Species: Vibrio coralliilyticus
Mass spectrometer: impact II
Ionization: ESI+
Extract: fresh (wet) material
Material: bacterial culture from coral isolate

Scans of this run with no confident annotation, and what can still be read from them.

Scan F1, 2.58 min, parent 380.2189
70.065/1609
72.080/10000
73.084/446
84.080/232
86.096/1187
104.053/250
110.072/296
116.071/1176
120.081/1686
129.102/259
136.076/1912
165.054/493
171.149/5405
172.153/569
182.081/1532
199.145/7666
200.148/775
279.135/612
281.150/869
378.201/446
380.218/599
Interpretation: Likely Val-Val-Tyr, CC(C)C(N)C(=O)NC(C(=O)NC(Cc1ccc(O)cc1)C(=O)O)C(C)C or a close isomer (C19H29N3O5, [M+H]+). Likely class: Polypeptides. (p = 0.70).
Candidates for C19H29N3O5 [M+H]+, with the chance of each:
Val-Val-Tyr, CC(C)C(N)C(=O)NC(C(=O)NC(Cc1ccc(O)cc1)C(=O)O)C(C)C (70%)
something else (30%)

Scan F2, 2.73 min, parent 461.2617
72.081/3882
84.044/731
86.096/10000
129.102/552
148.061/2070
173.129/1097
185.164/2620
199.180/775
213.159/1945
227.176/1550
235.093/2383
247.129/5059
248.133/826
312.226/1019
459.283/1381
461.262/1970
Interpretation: Ion formula probably C20H37N4O8+. (p = 0.56)

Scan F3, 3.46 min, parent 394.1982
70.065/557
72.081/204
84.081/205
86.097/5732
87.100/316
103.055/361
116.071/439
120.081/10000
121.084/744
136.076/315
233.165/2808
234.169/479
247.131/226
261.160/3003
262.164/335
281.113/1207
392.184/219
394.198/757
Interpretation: Peaks explained: 261.160 C15H21N2O2+, 120.081 C8H10N+, 86.097 C5H12N+. [M+H]+ of C19H27N3O6; a weak lead is Ile-Phe-Asp, CCC(C)C(N)C(=O)NC(Cc1ccccc1)C(=O)NC(CC(=O)O)C(=O)O or something close to it. Likely class: Carboxylic acids and derivatives. (p = 0.51).
Candidates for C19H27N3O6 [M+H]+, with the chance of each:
Ile-Phe-Asp, CCC(C)C(N)C(=O)NC(Cc1ccccc1)C(=O)NC(CC(=O)O)C(=O)O (51%)
Leu-Phe-Asp, CC(C)CC(N)C(=O)NC(Cc1ccccc1)C(=O)NC(CC(=O)O)C(=O)O (9%)
something else (40%)
